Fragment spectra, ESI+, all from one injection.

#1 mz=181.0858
79.055:19 <C6H7+>; 83.050:19 <C5H7O+>; 93.070:42 <C7H9+>; 95.050:21 <C6H7O+>; 107.049:20 <C7H7O+>; 107.086:44 <C8H11+>; 121.065:36 <C8H9O+>; 121.101:58; 123.081:32 <C8H11O+>; 125.060:39 <C7H9O2+>; 135.080:34; 135.117:16; 139.075:16 <C8H11O2+>; 151.075:27 <C9H11O2+>; 152.083:28 <C9H12O2+•>; 163.075:38 <C10H11O2+>; 163.112:54; 181.086:100 <precursor>
Result: Ion formula C10H13O3+; adduct and structure open. A better scan would help confirm this. RT = 6.4 min

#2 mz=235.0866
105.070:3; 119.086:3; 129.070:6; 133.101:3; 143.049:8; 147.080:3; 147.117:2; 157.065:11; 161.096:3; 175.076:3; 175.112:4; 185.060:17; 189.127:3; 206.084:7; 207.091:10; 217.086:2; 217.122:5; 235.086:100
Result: Ion formula probably C15H11N2O+. This spectrum alone may not be enough to confirm it. RT = 5.6 min

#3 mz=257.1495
84.045:56 <C4H6NO+>; 86.097:100 <C5H12N+>; 105.070:4; 119.086:4; 123.081:4; 129.066:10 <C5H9N2O2+>; 133.101:5; 137.096:4; 141.066:8 <C6H9N2O2+>; 146.118:61 <C7H16NO2+>; 161.096:6 <C11H13O+>; 165.091:5 <C10H13O2+>; 179.106:5 <C11H15O2+>; 197.129:76 <C10H17N2O2+>; 221.117:5; 225.125:5; 242.105:9; 257.152:7 <precursor>
Result: Likely formula C12H20N2O4 ([M+H]+, ion C12H21N2O4+). Class: Carboxylic acids and derivatives. RT = 4.7 min

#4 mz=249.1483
105.070:20 <C8H9+>; 109.065:20 <C7H9O+>; 119.086:38 <C9H11+>; 133.101:18; 143.086:25 <C11H11+>; 147.080:23 <C10H11O+>; 157.101:21 <C12H13+>; 175.075:21 <C11H11O2+>; 175.112:24 <C12H15O+>; 185.132:34 <C14H17+>; 189.091:27 <C12H13O2+>; 189.127:32 <C13H17O+>; 203.107:20 <C13H15O2+>; 203.143:35 <C14H19O+>; 217.122:19 <C14H17O2+>; 231.102:17; 231.138:54 <C15H19O2+>; 249.149:100 <precursor>
Result: Ion formula C15H21O3+; adduct and structure open. A better scan would help confirm this. RT = 7.8 min

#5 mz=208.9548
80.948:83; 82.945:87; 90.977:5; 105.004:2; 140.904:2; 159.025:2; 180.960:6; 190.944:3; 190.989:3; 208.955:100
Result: Likely inorganic or metal-containing ion. RT = 0.6 min

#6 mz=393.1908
81.071:23 <C6H9+>; 93.070:23 <C7H9+>; 95.050:26 <C6H7O+>; 95.086:20 <C7H11+>; 105.070:24 <C8H9+>; 107.086:25 <C8H11+>; 109.065:28 <C7H9O+>; 119.086:25 <C9H11+>; 123.081:22 <C8H11O+>; 131.086:21; 133.101:21; 135.081:26; 145.101:21; 149.096:21; 255.138:20 <C17H19O2+>; 329.175:36 <C20H25O4+>; 375.179:27; 393.191:100 <precursor>
Result: Likely formula C21H28O7 ([M+H]+, ion C21H29O7+). Class: Prenol lipids. RT = 7.1 min

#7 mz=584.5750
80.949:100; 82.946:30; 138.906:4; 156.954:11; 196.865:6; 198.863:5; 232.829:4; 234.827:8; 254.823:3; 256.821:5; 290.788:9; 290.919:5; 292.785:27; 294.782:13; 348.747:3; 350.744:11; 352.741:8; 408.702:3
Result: Likely inorganic or metal-containing ion. RT = 0.6 min

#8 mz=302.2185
84.045:4 <C4H6NO+>; 84.081:11 <C5H10N+>; 86.097:55 <C5H12N+>; 115.087:4 <C5H11N2O+>; 116.071:14 <C5H10NO2+>; 129.102:9 <C6H13N2O+>; 130.086:21 <C6H12NO2+>; 156.113:23 <C7H14N3O+>; 157.097:9 <C7H13N2O2+>; 159.113:6 <C7H15N2O2+>; 172.108:38 <C7H14N3O2+>; 185.092:5 <C8H13N2O3+>; 189.135:4 <C7H17N4O2+>; 215.139:10 <C10H19N2O3+>; 253.166:6 <C12H21N4O2+>; 256.075:5; 285.192:7 <C13H25N4O3+>; 302.218:100 <precursor>
Result: Likely formula C13H27N5O3 ([M+H]+, ion C13H28N5O3+). Class: Carboxylic acids and derivatives. RT = 1.5 min

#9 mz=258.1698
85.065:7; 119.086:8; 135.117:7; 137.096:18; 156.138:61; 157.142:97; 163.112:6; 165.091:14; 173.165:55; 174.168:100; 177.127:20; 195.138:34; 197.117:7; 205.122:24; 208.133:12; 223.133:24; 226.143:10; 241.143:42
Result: Ion formula probably C13H24NO4+. RT = 5.7 min

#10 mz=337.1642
81.071:21 <C6H9+>; 93.070:22 <C7H9+>; 95.086:20 <C7H11+>; 107.086:22 <C8H11+>; 119.086:22 <C9H11+>; 121.101:21; 123.081:20 <C8H11O+>; 145.101:20; 151.075:30 <C9H11O2+>; 175.112:20 <C12H15O+>; 217.122:21 <C14H17O2+>; 235.133:49 <C14H19O3+>; 259.133:24 <C16H19O3+>; 301.180:19; 319.154:22 <C18H23O5+>; 319.190:23; 319.227:100; 337.164:47 <precursor>
Result: Likely formula C18H24O6 ([M+H]+, ion C18H25O6+). RT = 7.5 min

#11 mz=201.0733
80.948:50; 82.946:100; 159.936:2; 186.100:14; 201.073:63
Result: Ion formula probably C7H14NaO5+. This spectrum alone may not be enough to confirm it. Some main peaks are unassigned, so the spectrum may be mixed. RT = 0.7 min

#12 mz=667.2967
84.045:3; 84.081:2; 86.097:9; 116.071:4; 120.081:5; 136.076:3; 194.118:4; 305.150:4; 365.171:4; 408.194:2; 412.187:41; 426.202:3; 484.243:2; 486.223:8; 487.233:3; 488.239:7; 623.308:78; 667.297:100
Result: Mass differences fit CO2 to 623.308. Low-mass fragments fit 120.081 C8H10N+, 116.071 C5H10NO2+. RT = 6.0 min

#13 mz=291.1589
93.070:28 <C7H9+>; 95.086:30 <C7H11+>; 107.086:40 <C8H11+>; 119.086:32 <C9H11+>; 121.101:33; 135.081:35; 145.101:29; 149.096:40; 157.101:32 <C12H13+>; 171.117:32 <C13H15+>; 213.128:32 <C15H17O+>; 231.101:28 <C14H15O3+>; 231.138:41 <C15H19O2+>; 245.154:29 <C16H21O2+>; 255.138:36 <C17H19O2+>; 273.149:60 <C17H21O3+>; 273.185:60; 291.159:100 <precursor>
Result: Ion formula C17H23O4+; adduct and structure open. RT = 7.9 min

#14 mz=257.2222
85.029:12 <C4H5O2+>; 85.065:8 <C5H9O+>; 95.086:9 <C7H11+>; 107.086:8 <C8H11+>; 123.081:11 <C8H11O+>; 125.096:13 <C8H13O+>; 126.100:14; 137.096:13 <C9H13O+>; 138.099:14; 156.138:100 <C9H18NO+>; 173.165:100 <C9H21N2O+>; 179.107:14; 180.110:12; 197.117:8; 198.121:8; 222.120:27; 240.131:50; 257.222:33 <precursor>
Result: Likely formula C14H28N2O2 ([M+H]+, ion C14H29N2O2+). A better scan would help confirm this. RT = 6.0 min

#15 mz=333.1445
81.070:4 <C6H9+>; 90.055:4 <C3H8NO2+>; 93.070:4 <C7H9+>; 95.050:6 <C6H7O+>; 105.070:4 <C8H9+>; 107.086:4 <C8H11+>; 109.065:7 <C7H9O+>; 109.102:5 <C8H13+>; 119.086:5 <C9H11+>; 135.080:4; 160.112:4; 188.107:6 <C12H14NO+>; 216.102:8 <C13H14NO2+>; 228.102:8 <C14H14NO2+>; 273.124:17 <C15H17N2O3+>; 297.224:5; 301.118:100 <C16H17N2O4+>; 315.159:7
Result: Likely formula C17H20N2O5 ([M+H]+, ion C17H21N2O5+). RT = 6.3 min

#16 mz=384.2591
85.065:21 <C5H9O+>; 86.097:10; 87.045:54 <C4H7O2+>; 89.060:100 <C4H9O2+>; 117.091:5 <C6H13O2+>; 120.081:19; 129.091:33 <C7H13O2+>; 133.086:64; 173.081:6 <C8H13O4+>; 173.117:13 <C9H17O3+>; 177.112:14 <C8H17O4+>; 303.158:6; 321.133:7; 331.154:7; 349.127:11; 349.165:9; 367.138:9; 367.232:19 <C17H35O8+>
Result: Tentatively C=CCOCCOCCOCCOCCOCCOCCOCCO (C17H34O8, [M+NH4]+). Class: Organooxygen compounds. RT = 5.0 min.
Structure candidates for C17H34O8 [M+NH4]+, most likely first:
- C=CCOCCOCCOCCOCCOCCOCCOCCO (60%)
- C=C(C)OCCOCCOCCOCCOCCOCCOCCO (7%)
- other (33%)

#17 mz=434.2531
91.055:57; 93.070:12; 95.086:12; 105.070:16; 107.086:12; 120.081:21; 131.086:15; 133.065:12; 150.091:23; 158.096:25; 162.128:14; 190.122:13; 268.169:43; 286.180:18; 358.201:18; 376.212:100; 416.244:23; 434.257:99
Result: Mass differences fit H2O to 416.244. Low-mass fragments fit 162.128 C11H16N+, 158.096 C11H12N+, 150.091 C9H12NO+, 120.081 C8H10N+, 107.086 C8H11+, 105.070 C8H9+, 95.086 C7H11+, 93.070 C7H9+. RT = 8.2 min

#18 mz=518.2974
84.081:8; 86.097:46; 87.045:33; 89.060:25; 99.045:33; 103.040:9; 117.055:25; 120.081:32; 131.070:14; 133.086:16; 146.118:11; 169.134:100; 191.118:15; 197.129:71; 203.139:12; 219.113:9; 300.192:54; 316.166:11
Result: Low-mass fragments fit 169.134 C9H17N2O+, 146.118 C7H16NO2+, 131.070 C6H11O3+, 120.081 C8H10N+, 117.055 C5H9O3+, 99.045 C5H7O2+. RT = 5.0 min

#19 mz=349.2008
81.070:60 <C6H9+>; 91.055:53 <C7H7+>; 93.070:65 <C7H9+>; 95.050:47 <C6H7O+>; 95.086:58 <C7H11+>; 105.070:54 <C8H9+>; 107.086:55 <C8H11+>; 109.065:55 <C7H9O+>; 119.086:64 <C9H11+>; 121.101:47; 131.086:48; 135.080:49; 143.086:47 <C11H11+>; 145.101:58; 159.117:49 <C12H15+>; 275.128:47 <C16H19O4+>; 331.190:52 <C20H27O4+>; 349.200:100 <precursor>
Result: Likely formula C20H28O5 ([M+H]+, ion C20H29O5+). A better scan would help confirm this. RT = 9.0 min

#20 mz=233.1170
81.070:38 <C6H9+>; 91.055:38 <C7H7+>; 95.086:43 <C7H11+>; 105.070:45 <C8H9+>; 107.086:42 <C8H11+>; 119.086:55 <C9H11+>; 131.086:88; 133.101:39; 145.101:92; 155.085:39 <C12H11+>; 159.080:93 <C11H11O+>; 159.117:70 <C12H15+>; 173.096:95 <C12H13O+>; 173.132:65; 187.148:99; 201.091:76 <C13H13O2+>; 215.143:100; 233.118:97 <precursor>
Result: Ion formula C14H17O3+; adduct and structure open. RT = 8.5 min

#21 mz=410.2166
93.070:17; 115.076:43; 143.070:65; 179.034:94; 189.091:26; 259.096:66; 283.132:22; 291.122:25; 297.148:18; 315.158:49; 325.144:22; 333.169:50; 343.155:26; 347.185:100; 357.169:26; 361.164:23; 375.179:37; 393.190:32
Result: Mass differences fit NH3 to 393.190, H2O + NH3 to 375.179. Candidate ion formulas, none certain: C21H32NO7+ (86% of fragment height). The first would be C21H28O7 as [M+NH4]+. Assuming C21H32NO7+: assigned ions: 393.190 C21H29O7+, 375.179 C21H27O6+, 361.164 C20H25O6+, 347.185 C20H27O5+, 343.155 C20H23O5+, 333.169 C19H25O5+, 325.144 C20H21O4+, 315.158 C19H23O4+, 297.148 C19H21O3+, 291.122 C16H19O5+, 283.132 C18H19O3+, 189.091 C12H13O2+, 179.034 C9H7O4+, 143.070 C7H11O3+, 115.076 C6H11O2+, 93.070 C7H9+. RT = 7.4 min

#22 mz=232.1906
88.076:61 <C4H10NO+>; 95.086:13 <C7H11+>; 106.087:100 <C4H12NO2+>; 109.102:37 <C8H13+>; 113.060:11 <C6H9O2+>; 119.086:7 <C9H11+>; 129.091:4 <C7H13O2+>; 137.096:39 <C9H13O+>; 155.107:57 <C9H15O2+>; 165.091:31; 169.122:24 <C10H17O2+>; 171.138:36 <C10H19O2+>; 183.102:8; 197.117:11; 201.112:9; 214.180:4 <C12H24NO2+>; 215.128:12; 232.190:12 <precursor>
Result: Tentatively N,N-bis(2-hydroxyethyl)octanamide, CCCCCCCC(=O)N(CCO)CCO (C12H25NO3, [M+H]+). Class: Fatty Acyls. RT = 6.4 min.
Structure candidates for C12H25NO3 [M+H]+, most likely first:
- N,N-bis(2-hydroxyethyl)octanamide, CCCCCCCC(=O)N(CCO)CCO (58%)
- other (42%)

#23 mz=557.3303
84.045:11 <C4H6NO+>; 84.081:15 <C5H10N+>; 86.097:100 <C5H12N+>; 116.071:17 <C5H10NO2+>; 120.081:14 <C8H10N+>; 129.102:21 <C6H13N2O+>; 130.086:10 <C6H12NO2+>; 136.076:10 <C8H10NO+>; 141.102:9 <C7H13N2O+>; 155.082:13 <C7H11N2O2+>; 155.118:12 <C8H15N2O+>; 183.113:13 <C9H15N2O2+>; 185.165:9 <C10H21N2O+>; 200.139:94 <C9H18N3O2+>; 217.118:99 <C9H17N2O4+>; 227.139:10 <C11H19N2O3+>; 228.134:61 <C10H18N3O3+>; 341.218:20 <C16H29N4O4+>
Result: Likely formula C25H44N6O8 ([M+H]+, ion C25H45N6O8+). Class: Polypeptides. RT = 4.5 min

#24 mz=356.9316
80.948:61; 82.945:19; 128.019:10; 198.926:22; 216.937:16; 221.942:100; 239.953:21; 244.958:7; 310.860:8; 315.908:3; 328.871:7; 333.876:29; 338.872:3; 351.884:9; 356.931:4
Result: Likely inorganic or metal-containing ion. RT = 0.6 min

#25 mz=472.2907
81.071:36 <C6H9+>; 95.050:30 <C6H7O+>; 109.065:53 <C7H9O+>; 119.086:22 <C9H11+>; 137.060:22 <C8H9O2+>; 147.080:26 <C10H11O+>; 163.112:35 <C11H15O+>; 169.086:21 <C9H13O3+>; 175.075:36 <C11H11O2+>; 179.070:29 <C10H11O3+>; 181.122:80 <C11H17O2+>; 189.127:23 <C13H17O+>; 217.086:34 <C13H13O3+>; 217.122:38 <C14H17O2+>; 249.111:28 <C14H17O4+>; 355.191:29 <C22H27O4+>; 387.217:100 <C23H31O5+>; 405.229:52
Result: Likely formula C24H38O8 ([M+NH4]+, ion C24H42NO8+). RT = 7.5 min

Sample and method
Source given for the study: environmental samples
Mass spectrometer: Q Exactive
This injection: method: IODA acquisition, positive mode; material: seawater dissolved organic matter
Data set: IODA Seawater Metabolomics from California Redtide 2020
